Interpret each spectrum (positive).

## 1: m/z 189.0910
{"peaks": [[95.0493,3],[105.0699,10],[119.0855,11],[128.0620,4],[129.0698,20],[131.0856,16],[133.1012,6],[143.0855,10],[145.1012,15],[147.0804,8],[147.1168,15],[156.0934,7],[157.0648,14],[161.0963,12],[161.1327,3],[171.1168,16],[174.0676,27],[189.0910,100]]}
Ion formula C12H13O2+; adduct and structure open. A better scan would help confirm this. It comes off at 165 s.
Fragment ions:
  189.0910: precursor
  174.0676: C11H10O2+•
  161.0963: C11H13O+ (loss of CO)
  157.0648: C11H9O+ (loss of CH4O)
  147.0804: C10H11O+ (loss of C2H2O)
  145.1012: C11H13+ (loss of CO2)
  143.0855: C11H11+ (loss of CH2O2)
  133.1012: C10H13+ (loss of C2O2)
  131.0856: C10H11+ (loss of C2H2O2)
  129.0698: C10H9+ (loss of C2H4O2)
  128.0620: C10H8+•
  119.0855: C9H11+ (loss of C3H2O2)
  105.0699: C8H9+ (loss of C4H4O2)
  95.0493: C6H7O+ (loss of C6H6O)

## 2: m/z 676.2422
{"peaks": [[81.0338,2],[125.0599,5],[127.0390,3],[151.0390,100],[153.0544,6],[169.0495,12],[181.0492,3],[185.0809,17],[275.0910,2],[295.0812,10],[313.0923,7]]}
Likely formula C29H38O17 ([M+NH4]+, ion C29H42NO17+). It comes off at 166 s.
Fragment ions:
  313.0923: C14H17O8+
  295.0812: C14H15O7+
  185.0809: C9H13O4+
  169.0495: C8H9O4+
  153.0544: C8H9O3+
  151.0390: C8H7O3+
  125.0599: C7H9O2+

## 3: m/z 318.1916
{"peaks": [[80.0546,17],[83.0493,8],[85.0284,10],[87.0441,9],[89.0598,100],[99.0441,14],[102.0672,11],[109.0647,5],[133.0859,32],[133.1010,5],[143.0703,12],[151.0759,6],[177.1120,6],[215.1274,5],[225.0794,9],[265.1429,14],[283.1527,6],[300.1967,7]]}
Best ion formula, uncertain: C15H28NO6+. A better scan would help confirm this. It comes off at 169 s.
Fragment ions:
  283.1527: C15H23O5+ (loss of H2O + NH3)
  265.1429: C15H21O4+ (loss of 2 H2O + NH3)
  215.1274: C11H19O4+
  177.1120: C8H17O4+
  151.0759: C9H11O2+
  143.0703: C7H11O3+
  133.1010: C10H13+
  133.0859: C6H13O3+
  109.0647: C7H9O+
  99.0441: C5H7O2+
  89.0598: C4H9O2+
  87.0441: C4H7O2+
  85.0284: C4H5O2+
  83.0493: C5H7O+

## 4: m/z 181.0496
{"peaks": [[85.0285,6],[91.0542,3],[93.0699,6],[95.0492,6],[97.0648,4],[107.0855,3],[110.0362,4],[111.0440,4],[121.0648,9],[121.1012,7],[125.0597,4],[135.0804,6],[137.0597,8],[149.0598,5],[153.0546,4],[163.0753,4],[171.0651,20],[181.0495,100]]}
Ion formula C9H9O4+; adduct and structure open. It comes off at 170 s.
Fragment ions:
  181.0495: precursor
  153.0546: C8H9O3+ (loss of CO)
  137.0597: C8H9O2+ (loss of CO2)
  125.0597: C7H9O2+ (loss of C2O2)
  111.0440: C6H7O2+ (loss of C3H2O2)
  110.0362: C6H6O2+•
  97.0648: C6H9O+ (loss of C3O3)
  95.0492: C6H7O+ (loss of C3H2O3)
  93.0699: C7H9+ (loss of C2O4)
  91.0542: C7H7+ (loss of C2H2O4)
  85.0285: C4H5O2+ (loss of C5H4O2)

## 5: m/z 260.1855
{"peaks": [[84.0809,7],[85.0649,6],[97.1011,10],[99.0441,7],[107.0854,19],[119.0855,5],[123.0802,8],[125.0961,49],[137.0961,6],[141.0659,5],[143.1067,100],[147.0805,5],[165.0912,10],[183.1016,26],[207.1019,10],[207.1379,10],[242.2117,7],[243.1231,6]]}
Likely formula C13H22O4 ([M+NH4]+, ion C13H26NO4+). It comes off at 171 s.
Fragment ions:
  207.1379: C13H19O2+ (loss of 2 H2O + NH3)
  183.1016: C10H15O3+ (loss of C3H11NO)
  165.0912: C10H13O2+ (loss of C3H13NO2)
  147.0805: C10H11O+
  143.1067: C8H15O2+
  137.0961: C9H13O+
  125.0961: C8H13O+
  123.0802: C8H11O+
  119.0855: C9H11+
  107.0854: C8H11+
  99.0441: C5H7O2+
  97.1011: C7H13+
  85.0649: C5H9O+

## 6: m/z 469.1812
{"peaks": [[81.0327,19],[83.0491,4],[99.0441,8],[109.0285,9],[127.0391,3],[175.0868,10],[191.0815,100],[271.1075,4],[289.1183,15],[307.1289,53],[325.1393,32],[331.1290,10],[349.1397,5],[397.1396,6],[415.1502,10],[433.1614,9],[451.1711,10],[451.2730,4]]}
Best ion formula, uncertain: C21H29N2O10+. It comes off at 172 s.
Fragment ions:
  451.1711: C21H27N2O9+ (loss of H2O)
  433.1614: C21H25N2O8+ (loss of 2 H2O)
  415.1502: C21H23N2O7+ (loss of 3 H2O)
  397.1396: C21H21N2O6+ (loss of H8O4)
  349.1397: C17H21N2O6+
  331.1290: C17H19N2O5+
  325.1393: C15H21N2O6+
  307.1289: C15H19N2O5+
  289.1183: C15H17N2O4+
  191.0815: C10H11N2O2+
  175.0868: C10H11N2O+
  109.0285: C6H5O2+
  99.0441: C5H7O2+
  81.0327: C5H5O+

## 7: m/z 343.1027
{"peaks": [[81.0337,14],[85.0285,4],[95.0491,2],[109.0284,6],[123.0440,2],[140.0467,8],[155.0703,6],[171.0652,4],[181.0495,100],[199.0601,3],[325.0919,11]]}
Tentatively COc1cc(C(=O)OCC2OC(O)C(O)C(O)C2O)cc(OC)c1O or a related isomer (C15H20O10, [M+H-H2O]+). Likely class: Tannins. It comes off at 175 s.
Structure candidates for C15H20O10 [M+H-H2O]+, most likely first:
  59% COc1cc(C(=O)OCC2OC(O)C(O)C(O)C2O)cc(OC)c1O
  5% Benzoic acid + 1O, 2MeO, O-Hex, COc1cc(C(=O)OC2OC(CO)C(O)C(O)C2O)cc(OC)c1O
  36% not listed
Fragment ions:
  325.0919: C15H17O8+ (loss of H2O)
  181.0495: C9H9O4+
  155.0703: C8H11O3+
  109.0284: C6H5O2+
  85.0285: C4H5O2+
  81.0337: C5H5O+

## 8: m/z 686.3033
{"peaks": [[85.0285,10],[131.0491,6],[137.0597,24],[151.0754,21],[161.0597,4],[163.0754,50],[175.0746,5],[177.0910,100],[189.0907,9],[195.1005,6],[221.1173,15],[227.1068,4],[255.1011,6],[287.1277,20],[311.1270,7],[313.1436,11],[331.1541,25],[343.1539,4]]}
Tentatively COc1cc(C2Oc3c(OC)cc(CCCOC4OC(CO)C(O)C(O)C4O)cc3C2COC2OC(C)C(O)C(O)C2O)ccc1O or a related isomer (C32H44O15, [M+NH4]+). It comes off at 175 s.
Structure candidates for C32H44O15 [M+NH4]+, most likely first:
  18% COc1cc(C2Oc3c(OC)cc(CCCO)cc3C2COC2OC(COC3OC(C)C(O)C(O)C3O)C(O)C(O)C2O)ccc1O
  14% COc1cc(C2Oc3c(OC)cc(CCCOC4OC(CO)C(O)C(O)C4O)cc3C2COC2OC(C)C(O)C(O)C2O)ccc1O
  6% COc1cc(C2Oc3c(OC)cc(CCCO)cc3C2COC2OC(CO)C(O)C(O)C2O)ccc1OC1OC(C)C(O)C(O)C1O (in silico)
  62% not listed
Fragment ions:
  343.1539: C20H23O5+
  331.1541: C19H23O5+
  313.1436: C19H21O4+
  311.1270: C19H19O4+
  287.1277: C17H19O4+
  255.1011: C16H15O3+
  221.1173: C13H17O3+
  189.0907: C12H13O2+
  177.0910: C11H13O2+
  175.0746: C11H11O2+
  163.0754: C10H11O2+
  161.0597: C10H9O2+
  151.0754: C9H11O2+
  137.0597: C8H9O2+
  131.0491: C9H7O+
  85.0285: C4H5O2+

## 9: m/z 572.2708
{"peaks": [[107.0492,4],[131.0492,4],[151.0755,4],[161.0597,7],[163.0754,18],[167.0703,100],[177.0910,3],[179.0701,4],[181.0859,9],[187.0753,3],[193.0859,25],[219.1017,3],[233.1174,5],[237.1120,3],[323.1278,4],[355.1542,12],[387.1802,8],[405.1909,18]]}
Tentatively Ssioriside, COc1cc(CC(CO)C(COC2OCC(O)C(O)C2O)Cc2cc(OC)c(O)c(OC)c2)cc(OC)c1O or a related isomer (C27H38O12, [M+NH4]+). It comes off at 180 s.
Structure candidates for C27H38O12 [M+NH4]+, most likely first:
  69% Ssioriside, COc1cc(CC(CO)C(COC2OCC(O)C(O)C2O)Cc2cc(OC)c(O)c(OC)c2)cc(OC)c1O
  31% not listed
Fragment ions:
  405.1909: C22H29O7+
  233.1174: C14H17O3+
  193.0859: C11H13O3+
  181.0859: C10H13O3+
  167.0703: C9H11O3+
  163.0754: C10H11O2+
  161.0597: C10H9O2+
  151.0755: C9H11O2+
  131.0492: C9H7O+

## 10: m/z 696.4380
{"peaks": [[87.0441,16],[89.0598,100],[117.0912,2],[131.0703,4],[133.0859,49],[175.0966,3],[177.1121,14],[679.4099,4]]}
Likely HO-PEG15-OH, OCCOCCOCCOCCOCCOCCOCCOCCOCCOCCOCCOCCOCCOCCOCCO (C30H62O16, [M+NH4]+). Likely class: Organooxygen compounds. It comes off at 183 s.
Structure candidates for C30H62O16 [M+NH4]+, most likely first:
  89% HO-PEG15-OH, OCCOCCOCCOCCOCCOCCOCCOCCOCCOCCOCCOCCOCCOCCOCCO
  11% not listed
Fragment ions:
  177.1121: C8H17O4+
  133.0859: C6H13O3+
  131.0703: C6H11O3+
  89.0598: C4H9O2+
  87.0441: C4H7O2+

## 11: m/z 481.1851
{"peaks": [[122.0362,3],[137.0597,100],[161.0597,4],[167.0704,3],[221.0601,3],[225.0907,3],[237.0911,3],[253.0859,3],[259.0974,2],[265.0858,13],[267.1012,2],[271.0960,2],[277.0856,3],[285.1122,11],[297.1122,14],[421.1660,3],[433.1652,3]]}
Best ion formula, uncertain: C27H29O8+. It comes off at 184 s.
Fragment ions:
  297.1122: C18H17O4+
  285.1122: C17H17O4+
  265.0858: C17H13O3+
  161.0597: C10H9O2+
  137.0597: C8H9O2+

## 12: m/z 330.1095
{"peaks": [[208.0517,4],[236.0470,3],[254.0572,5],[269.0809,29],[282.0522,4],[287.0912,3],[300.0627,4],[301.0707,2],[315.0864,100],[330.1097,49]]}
Likely metal adduct ion. It comes off at 184 s.

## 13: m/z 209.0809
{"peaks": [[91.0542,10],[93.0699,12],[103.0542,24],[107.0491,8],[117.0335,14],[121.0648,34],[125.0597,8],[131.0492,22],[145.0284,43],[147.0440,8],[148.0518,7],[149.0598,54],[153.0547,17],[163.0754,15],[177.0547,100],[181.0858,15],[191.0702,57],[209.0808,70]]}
Tentatively Sinapaldehyde, COc1cc(C=CC=O)cc(OC)c1O (C11H12O4, [M+H]+). It comes off at 184 s.
Structure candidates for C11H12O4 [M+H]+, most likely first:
  64% Sinapaldehyde, COc1cc(C=CC=O)cc(OC)c1O
  5% 6,8-dimethoxy-2H-chromen-7-ol, COc1cc2c(c(OC)c1O)OCC=C2
  3% C=CCC1=CC(=O)C(OC)=C(OC)C1=O (in silico)
  28% not listed
Fragment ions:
  209.0808: precursor
  191.0702: C11H11O3+ (loss of H2O)
  181.0858: C10H13O3+ (loss of CO)
  177.0547: C10H9O3+ (loss of CH4O)
  163.0754: C10H11O2+ (loss of CH2O2)
  153.0547: C8H9O3+ (loss of C3H4O)
  149.0598: C9H9O2+ (loss of C2H4O2)
  147.0440: C9H7O2+ (loss of C2H6O2)
  145.0284: C9H5O2+ (loss of C2H8O2)
  131.0492: C9H7O+ (loss of C2H6O3)
  125.0597: C7H9O2+ (loss of C4H4O2)
  121.0648: C8H9O+ (loss of C3H4O3)
  117.0335: C8H5O+ (loss of C3H8O3)
  107.0491: C7H7O+
  103.0542: C8H7+
  93.0699: C7H9+
  91.0542: C7H7+

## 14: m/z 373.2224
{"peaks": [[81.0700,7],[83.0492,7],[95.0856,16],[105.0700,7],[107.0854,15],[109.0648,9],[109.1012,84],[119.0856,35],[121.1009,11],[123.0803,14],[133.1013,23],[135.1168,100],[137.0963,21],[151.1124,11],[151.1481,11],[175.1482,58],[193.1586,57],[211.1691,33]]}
Likely formula C19H32O7 ([M+H]+, ion C19H33O7+). It comes off at 186 s.
Structure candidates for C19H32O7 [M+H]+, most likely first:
  12% CC1=CC(=O)CC(C)(C)C1CCC(C)OC1OC(CO)C(O)C(O)C1O
  88% not listed
Fragment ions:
  211.1691: C13H23O2+
  193.1586: C13H21O+
  175.1482: C13H19+
  151.1481: C11H19+
  151.1124: C10H15O+
  137.0963: C9H13O+
  135.1168: C10H15+
  133.1013: C10H13+
  123.0803: C8H11O+
  121.1009: C9H13+
  119.0856: C9H11+
  109.1012: C8H13+
  109.0648: C7H9O+
  107.0854: C8H11+
  105.0700: C8H9+
  95.0856: C7H11+
  83.0492: C5H7O+
  81.0700: C6H9+

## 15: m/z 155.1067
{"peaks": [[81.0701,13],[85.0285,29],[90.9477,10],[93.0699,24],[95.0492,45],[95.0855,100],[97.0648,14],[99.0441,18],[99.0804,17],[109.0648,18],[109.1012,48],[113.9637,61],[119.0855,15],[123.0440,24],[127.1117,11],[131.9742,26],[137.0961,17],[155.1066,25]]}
Likely formula C9H14O2 ([M+H]+, ion C9H15O2+). It comes off at 187 s.
Fragment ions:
  155.1066: precursor
  137.0961: C9H13O+ (loss of H2O)
  127.1117: C8H15O+ (loss of CO)
  119.0855: C9H11+ (loss of 2 H2O)
  109.1012: C8H13+ (loss of CH2O2)
  109.0648: C7H9O+ (loss of C2H6O)
  99.0804: C6H11O+ (loss of C3H4O)
  99.0441: C5H7O2+ (loss of C4H8)
  97.0648: C6H9O+ (loss of C3H6O)
  95.0855: C7H11+ (loss of C2H4O2)
  95.0492: C6H7O+ (loss of C3H8O)
  93.0699: C7H9+ (loss of C2H6O2)
  85.0285: C4H5O2+ (loss of C5H10)
  81.0701: C6H9+ (loss of C3H6O2)

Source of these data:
Study organism: Homo sapiens
Acquired on: Q Exactive
Sample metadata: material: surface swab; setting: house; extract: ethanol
Title: Homechem LCMS data
Repository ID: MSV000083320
